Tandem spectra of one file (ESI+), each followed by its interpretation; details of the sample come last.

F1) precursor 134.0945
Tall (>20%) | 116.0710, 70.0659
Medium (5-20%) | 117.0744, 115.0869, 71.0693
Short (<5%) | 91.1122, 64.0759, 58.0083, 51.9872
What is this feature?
Small ions: 70.0659 C4H8N+. Formula: undetermined. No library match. The spectrum may be mixed. Eluted at 14.7 min. Collision energy 35.

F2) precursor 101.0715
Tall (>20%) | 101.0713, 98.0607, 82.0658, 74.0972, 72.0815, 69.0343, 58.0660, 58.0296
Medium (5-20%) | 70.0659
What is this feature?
Tentative composition C4H9N2O+. The spectrum may be mixed. Eluted at 14.7 min. Collision energy 35.

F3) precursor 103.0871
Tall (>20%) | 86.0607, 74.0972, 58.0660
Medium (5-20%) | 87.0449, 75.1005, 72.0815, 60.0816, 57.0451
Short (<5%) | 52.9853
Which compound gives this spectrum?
Mass differences fit NH3 to 86.0607, HNCO to 60.0816, CH3NO to 58.0660. [M+H]+ of C4H10N2O; best candidate, uncertain: Gabamide, NCCCC(N)=O. Confidence 0.65. Eluted at 14.8 min. Collision energy 35.
Ranked candidates for C4H10N2O [M+H]+: Gabamide, NCCCC(N)=O 0.65 | something else 0.35

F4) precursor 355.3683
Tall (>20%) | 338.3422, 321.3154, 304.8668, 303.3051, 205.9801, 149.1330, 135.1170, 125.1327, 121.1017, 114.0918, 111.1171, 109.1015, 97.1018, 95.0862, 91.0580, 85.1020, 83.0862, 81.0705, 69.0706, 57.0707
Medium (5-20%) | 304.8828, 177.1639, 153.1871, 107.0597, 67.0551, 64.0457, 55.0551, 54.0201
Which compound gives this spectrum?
Mass differences fit NH3 to 338.3422. Assigned ions: 338.3422 C22H44NO+, 69.0706 C5H9+. Tentatively the lipid FA 22:1 amide (C22H43NO, [M+NH4]+). Confidence 0.81. Eluted at 14.8 min. Collision energy 35.

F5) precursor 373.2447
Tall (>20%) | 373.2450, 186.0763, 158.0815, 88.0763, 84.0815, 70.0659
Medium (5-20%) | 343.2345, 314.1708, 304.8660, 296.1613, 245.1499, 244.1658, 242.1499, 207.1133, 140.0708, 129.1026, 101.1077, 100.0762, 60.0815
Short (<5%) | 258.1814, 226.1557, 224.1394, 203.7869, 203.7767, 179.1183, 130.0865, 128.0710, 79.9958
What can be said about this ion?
Mass differences fit CH2O to 343.2345. Peaks explained: 158.0815 C7H12NO3+, 88.0763 C4H10NO+, 70.0659 C4H8N+. Tentative composition C17H33N4O5+. Confidence 0.83. Eluted at 14.8 min. Collision energy 35.

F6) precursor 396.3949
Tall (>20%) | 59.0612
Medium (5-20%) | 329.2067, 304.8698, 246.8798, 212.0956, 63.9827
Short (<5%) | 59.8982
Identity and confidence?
Tentative composition C24H50N3O+. This ion alone may not settle the call. Confidence 0.87. Eluted at 14.8 min. Collision energy 35.

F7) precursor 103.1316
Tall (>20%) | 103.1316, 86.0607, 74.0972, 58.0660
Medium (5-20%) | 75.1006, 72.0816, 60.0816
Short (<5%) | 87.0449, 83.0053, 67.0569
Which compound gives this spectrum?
Composition C6H16N+; not identified further. The selected precursor is its M+1 isotope peak. Confidence 0.90. The spectrum may be mixed. Eluted at 14.9 min. Collision energy 35.

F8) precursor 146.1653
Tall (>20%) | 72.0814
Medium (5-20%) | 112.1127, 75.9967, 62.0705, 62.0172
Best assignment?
Ion C7H20N3+, likely [M+H]+ of C7H19N3; structure open. Likely class: Organonitrogen compounds. Confidence 0.87. Eluted at 14.9 min. Collision energy 35.
Ranked candidates for C7H19N3 [M+H]+: spermidine, NCCCCNCCCN 0.30 | N'-(2-aminopropyl)butane-1,4-diamine, CC(N)CNCCCCN 0.08 | something else 0.62

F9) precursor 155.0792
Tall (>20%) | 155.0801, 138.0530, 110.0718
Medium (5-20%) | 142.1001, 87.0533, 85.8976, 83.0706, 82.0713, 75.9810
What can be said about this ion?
Mass differences fit NH3 to 138.0530. Composition C5H12N2NaO2+; not identified further. This scan alone may not settle the call. Eluted at 14.9 min. Collision energy 35.

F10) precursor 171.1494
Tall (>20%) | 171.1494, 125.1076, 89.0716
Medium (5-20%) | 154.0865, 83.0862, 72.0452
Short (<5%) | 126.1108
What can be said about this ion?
Mass differences fit C2H6O to 125.1076. Ion C9H19N2O+, likely [M+H]+ of C9H18N2O; structure open. Confidence 0.81. The spectrum may be mixed. Eluted at 14.9 min. Collision energy 35.

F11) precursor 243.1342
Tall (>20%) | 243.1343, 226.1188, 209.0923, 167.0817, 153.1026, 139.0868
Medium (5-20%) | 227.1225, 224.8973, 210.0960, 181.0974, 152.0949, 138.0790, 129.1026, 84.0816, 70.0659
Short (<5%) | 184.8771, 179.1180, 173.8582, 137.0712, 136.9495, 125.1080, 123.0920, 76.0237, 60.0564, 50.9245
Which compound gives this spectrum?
Tentative composition C11H19N2O4+. Confidence 0.71. The spectrum may be mixed. Eluted at 15.0 min. Collision energy 35.

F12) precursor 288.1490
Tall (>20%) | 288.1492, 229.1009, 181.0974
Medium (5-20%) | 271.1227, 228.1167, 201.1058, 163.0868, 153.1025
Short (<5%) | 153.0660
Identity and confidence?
Mass differences fit NH3 to 271.1227. Fragments: 271.1227 C11H19N4O2S+, 229.1009 C10H17N2O2S+, 181.0974 C9H13N2O2+. Ion C11H22N5O2S+, likely [M+H]+ of C11H21N5O2S; structure open. Confidence 0.90. Eluted at 15.0 min. Collision energy 35.
Ranked candidates for C11H21N5O2S [M+H]+: CSCCC1NC(=O)C(CCCNC(=N)N)NC1=O (in silico) 0.20 | something else 0.80

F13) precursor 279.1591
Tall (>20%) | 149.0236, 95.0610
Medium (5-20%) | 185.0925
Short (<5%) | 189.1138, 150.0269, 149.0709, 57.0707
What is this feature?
Tentatively Dibutyl phthalate, CCCCOC(=O)c1ccccc1C(=O)OCCCC or a related isomer (C16H22O4, [M+H]+). Likely class: Benzene and substituted derivatives. Confidence 0.63. Eluted at 15.0 min. Collision energy 35.
Ranked candidates for C16H22O4 [M+H]+: Dibutyl phthalate, CCCCOC(=O)c1ccccc1C(=O)OCCCC 0.43 | Diisobutyl phthalate, CC(C)COC(=O)c1ccccc1C(=O)OCC(C)C 0.07 | MEHP, CCCCC(CC)COC(=O)c1ccccc1C(=O)O 0.03 | Octyl hydrogen phthalate, CCCCCCCCOC(=O)c1ccccc1C(=O)O 0.03 | something else 0.44

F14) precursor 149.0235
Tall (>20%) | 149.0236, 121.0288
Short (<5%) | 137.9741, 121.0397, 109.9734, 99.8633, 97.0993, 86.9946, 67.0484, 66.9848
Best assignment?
Mass differences fit CO to 121.0288. Tentative composition C8H5O3+. Eluted at 15.1 min. Collision energy 35.

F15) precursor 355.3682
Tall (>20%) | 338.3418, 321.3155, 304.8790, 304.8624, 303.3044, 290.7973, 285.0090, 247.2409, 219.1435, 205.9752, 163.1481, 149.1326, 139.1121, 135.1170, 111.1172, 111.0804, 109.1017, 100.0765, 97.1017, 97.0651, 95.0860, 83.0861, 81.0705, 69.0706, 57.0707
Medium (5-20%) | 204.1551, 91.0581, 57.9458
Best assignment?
Mass differences fit NH3 to 338.3418. Assigned ions: 111.1172 C8H15+, 97.1017 C7H13+, 83.0861 C6H11+, 81.0705 C6H9+, 69.0706 C5H9+, 57.0707 C4H9+. Tentative composition C22H47N2O+. Confidence 0.86. Eluted at 15.1 min. Collision energy 35.

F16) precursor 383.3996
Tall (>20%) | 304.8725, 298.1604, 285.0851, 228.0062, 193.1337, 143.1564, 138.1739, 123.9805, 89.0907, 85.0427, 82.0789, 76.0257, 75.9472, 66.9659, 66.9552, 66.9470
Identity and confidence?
Tentative composition C24H51N2O+. This ion alone may not settle the call. Some main peaks are unassigned, so the spectrum may be mixed. Eluted at 15.1 min. Collision energy 35.

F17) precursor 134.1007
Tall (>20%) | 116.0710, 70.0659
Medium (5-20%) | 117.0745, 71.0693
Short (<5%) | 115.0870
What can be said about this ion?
Likely Ornithine, NCCCC(N)C(=O)O (C5H12N2O2, [M+H]+). Likely class: Carboxylic acids and derivatives. The selected precursor is its M+1 isotope peak. Confidence 0.77. Eluted at 15.2 min. Collision energy 35.

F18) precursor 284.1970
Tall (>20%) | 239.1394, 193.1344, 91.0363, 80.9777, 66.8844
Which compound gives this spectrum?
Mass differences fit C2H7N to 239.1394, C3H9NO2 to 193.1344. Tentative composition C14H26N3O3+. Confidence 0.70. Eluted at 15.2 min. Collision energy 35.

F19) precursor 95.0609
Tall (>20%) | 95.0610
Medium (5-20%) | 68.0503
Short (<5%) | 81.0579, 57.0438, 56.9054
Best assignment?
Mass differences fit HCN to 68.0503. Tentative composition C5H7N2+. Confidence 0.64. Eluted at 15.2 min. Collision energy 35.
Ranked candidates for C5H6N2 [M+H]+: 2-methylpyrazine, Cc1cnccn1 0.35 | something else 0.65

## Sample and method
Organism or sample type: Bacteroides thetaiotaomicron
MS platform: Thermo Q-Exactive HF
Method: HILIC-HRMS
Strain: ATCC 29148
Treatment: 13C-labelled inulin tracer
Material: microbial cells
Time: 24 h
Study: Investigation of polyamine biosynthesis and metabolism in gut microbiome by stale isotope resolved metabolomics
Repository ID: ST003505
